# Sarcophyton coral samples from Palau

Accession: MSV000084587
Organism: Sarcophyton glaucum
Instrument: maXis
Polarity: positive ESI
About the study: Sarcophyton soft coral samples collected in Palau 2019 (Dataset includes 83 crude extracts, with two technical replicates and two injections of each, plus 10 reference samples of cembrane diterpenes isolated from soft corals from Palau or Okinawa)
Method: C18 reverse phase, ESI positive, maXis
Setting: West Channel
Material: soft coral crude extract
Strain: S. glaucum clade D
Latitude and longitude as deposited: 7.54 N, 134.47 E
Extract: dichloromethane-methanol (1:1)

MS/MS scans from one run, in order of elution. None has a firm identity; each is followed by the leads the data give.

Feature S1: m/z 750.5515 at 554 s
184.0522=24 (C12H8O2+•)
185.0544=3
361.2643=6
469.1153=2
613.5569=4
746.4843=2
747.4982=9
748.5057=2
748.6285=2
750.5513=100 (C41H77NNaO9+ (precursor))
Which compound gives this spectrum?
Likely the lipid HexCer 35:2;O3 (C41H77NO9, [M+Na]+). Another ion of the same compound would help confirm this.

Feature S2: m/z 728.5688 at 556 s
184.0532=29
272.2446=12
276.2541=43 (C15H34NO3+)
309.2280=20 (C15H33O6+)
313.2622=100
314.2650=22
321.3042=11
383.3602=11
530.4930=12 (C35H64NO2+ (C6H14O7 lost))
547.4688=12
Which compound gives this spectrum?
Likely the lipid HexCer 35:2;O3 (C41H77NO9, [M+H]+).

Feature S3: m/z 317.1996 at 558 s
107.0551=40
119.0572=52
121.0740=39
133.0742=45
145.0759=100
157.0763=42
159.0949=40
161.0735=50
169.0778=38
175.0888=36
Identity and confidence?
Low-mass fragments fit 157.0763 C10H9N2+, 145.0759 C9H9N2+. No confident formula. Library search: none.

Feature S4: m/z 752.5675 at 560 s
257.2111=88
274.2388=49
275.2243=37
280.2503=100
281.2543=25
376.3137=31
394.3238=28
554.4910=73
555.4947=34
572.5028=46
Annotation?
Ion formula probably C43H78NO9+. Another ion of the same compound would help confirm this.

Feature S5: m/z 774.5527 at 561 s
184.0517=19 (C12H8O2+•)
185.0562=1
346.2620=2
612.4960=1 (C37H67NNaO4+ (C6H10O5 lost))
771.5036=1
771.5562=1
772.5137=1
772.5776=1
772.6235=1
774.5523=100 (C43H77NNaO9+ (precursor))
Identity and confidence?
Likely the lipid HexCer 37:4;O3 (C43H77NO9, [M+Na]+). A better scan would help confirm this.

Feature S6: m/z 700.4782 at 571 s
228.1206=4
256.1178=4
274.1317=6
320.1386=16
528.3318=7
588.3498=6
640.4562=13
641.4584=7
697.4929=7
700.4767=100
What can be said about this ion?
Ion formula probably C41H66NO8+. A better scan would help confirm this.

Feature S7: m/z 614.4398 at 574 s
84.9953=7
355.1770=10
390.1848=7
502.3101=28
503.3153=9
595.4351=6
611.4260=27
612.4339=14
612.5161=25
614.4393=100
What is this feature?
No confident formula. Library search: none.

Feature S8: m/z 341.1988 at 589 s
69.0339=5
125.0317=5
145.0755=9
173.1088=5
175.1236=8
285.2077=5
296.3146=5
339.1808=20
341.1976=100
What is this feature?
Low-mass fragments fit 145.0755 C9H9N2+, 69.0339 C4H5O+. Formula candidates: C19H25N4O2+, score 0.13. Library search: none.

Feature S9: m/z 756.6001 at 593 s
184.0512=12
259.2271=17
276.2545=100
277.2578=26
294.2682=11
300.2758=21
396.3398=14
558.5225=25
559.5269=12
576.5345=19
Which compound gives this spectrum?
Ion formula probably C43H82NO9+. A better scan would help confirm this.

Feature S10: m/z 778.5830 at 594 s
184.0518=17 (C12H8O2+•)
185.0540=3
355.0609=2
639.5349=6 (C42H71O4+ (CH10NNaO5 lost))
640.5383=3 (C40H73NaO4+•)
775.5551=4
776.5541=4
776.6072=3
776.6616=3
778.5844=100 (C43H81NNaO9+ (precursor))
Annotation?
Ion formula probably C43H81NNaO9+. Another ion of the same compound would help confirm this.

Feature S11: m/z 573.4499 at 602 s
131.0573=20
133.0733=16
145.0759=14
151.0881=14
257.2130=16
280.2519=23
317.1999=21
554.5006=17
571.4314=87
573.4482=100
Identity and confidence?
Low-mass fragments fit 145.0759 C9H9N2+. No confident formula. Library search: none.

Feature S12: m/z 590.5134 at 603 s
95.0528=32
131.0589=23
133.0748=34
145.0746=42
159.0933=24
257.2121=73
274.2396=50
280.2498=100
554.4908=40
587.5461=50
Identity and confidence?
Mass differences fit 2 H2O to 554.4908. No confident formula. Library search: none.

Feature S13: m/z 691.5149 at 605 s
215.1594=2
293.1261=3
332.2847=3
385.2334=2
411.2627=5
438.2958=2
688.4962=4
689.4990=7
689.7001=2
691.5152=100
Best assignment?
No confident formula. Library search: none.

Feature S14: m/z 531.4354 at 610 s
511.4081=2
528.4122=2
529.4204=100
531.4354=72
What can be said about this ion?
Formula candidates: C33H59N2OS+, score 0.11. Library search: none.

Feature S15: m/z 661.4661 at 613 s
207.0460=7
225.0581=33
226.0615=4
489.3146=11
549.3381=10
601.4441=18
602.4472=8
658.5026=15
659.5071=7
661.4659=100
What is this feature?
Ion formula probably C37H66NaO8+.

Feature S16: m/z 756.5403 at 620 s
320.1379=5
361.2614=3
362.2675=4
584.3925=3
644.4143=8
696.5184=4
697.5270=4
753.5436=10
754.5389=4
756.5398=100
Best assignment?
Mass differences fit C2H4O2 to 696.5184. No confident formula. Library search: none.

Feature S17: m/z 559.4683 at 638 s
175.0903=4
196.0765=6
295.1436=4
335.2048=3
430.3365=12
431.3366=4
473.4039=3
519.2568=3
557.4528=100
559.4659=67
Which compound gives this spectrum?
Formula candidates: C31H63N2O6+, score 0.32. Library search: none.

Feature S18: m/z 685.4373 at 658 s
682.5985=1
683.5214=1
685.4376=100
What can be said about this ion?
Ion formula C42H63NaO4P+; adduct and structure open. Another ion of the same compound would help confirm this.

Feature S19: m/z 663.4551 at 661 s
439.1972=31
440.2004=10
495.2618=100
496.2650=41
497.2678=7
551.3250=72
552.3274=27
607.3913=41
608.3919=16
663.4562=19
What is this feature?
Ion formula C42H64O4P+; adduct and structure open. A better scan would help confirm this.

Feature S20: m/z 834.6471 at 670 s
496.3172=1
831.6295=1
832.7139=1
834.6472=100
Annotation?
Ion formula probably C47H89NNaO9+. Another ion of the same compound would help confirm this.

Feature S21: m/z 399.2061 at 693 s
119.0232=3
135.0537=4 (C5H8N2NaO+)
137.0333=3
205.1061=5
338.1659=7 (C20H24FNaO2+•)
339.1846=6 (C19H25FN2NaO+ (C2H4O2 lost))
341.2008=6 (C19H27FN2NaO+ (C2H2O2 lost))
397.1872=6
397.2199=3
399.2070=100 (C21H29FN2NaO3+ (precursor))
Best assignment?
Ion formula probably C21H29FN2NaO3+. A better scan would help confirm this.
Chance of each structure for C21H29FN2O3 [M+Na]+: 5F-MDMB-PICA, COC(=O)C(NC(=O)c1cn(CCCCCF)c2ccccc12)C(C)(C)C, p=33% | something else, p=67%

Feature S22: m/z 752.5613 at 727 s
203.1584=9
269.2125=5
294.3040=6
307.2860=12
349.1878=17
361.2644=100
362.2697=24
392.2841=27
611.5393=9 (C41H71O3+ (C2H8NO4P lost))
612.5465=7 (C37H75NO3P+ (C6H4O4 lost))
Best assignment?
Tentatively the lipid PE O-38:5 (C43H78NO7P, [M+H]+). A better scan would help confirm this.

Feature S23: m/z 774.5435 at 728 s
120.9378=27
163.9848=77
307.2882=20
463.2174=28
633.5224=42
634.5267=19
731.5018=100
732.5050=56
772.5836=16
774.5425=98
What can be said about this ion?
Ion formula probably C43H78NNaO7P+. Another ion of the same compound would help confirm this.

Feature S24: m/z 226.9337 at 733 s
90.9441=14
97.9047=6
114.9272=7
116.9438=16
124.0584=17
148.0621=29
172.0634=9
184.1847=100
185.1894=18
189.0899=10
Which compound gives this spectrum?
Likely inorganic or metal-containing ion. A better scan would help confirm this.

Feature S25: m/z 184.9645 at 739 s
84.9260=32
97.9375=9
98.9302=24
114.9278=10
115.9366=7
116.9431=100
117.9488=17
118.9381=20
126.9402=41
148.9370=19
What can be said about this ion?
Likely inorganic or metal-containing ion.

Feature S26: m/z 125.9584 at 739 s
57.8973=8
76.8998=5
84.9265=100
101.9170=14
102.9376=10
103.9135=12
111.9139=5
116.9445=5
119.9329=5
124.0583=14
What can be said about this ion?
Likely inorganic or metal-containing ion.

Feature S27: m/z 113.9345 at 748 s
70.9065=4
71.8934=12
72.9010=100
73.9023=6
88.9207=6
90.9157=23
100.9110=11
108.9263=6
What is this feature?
Likely inorganic or metal-containing ion.
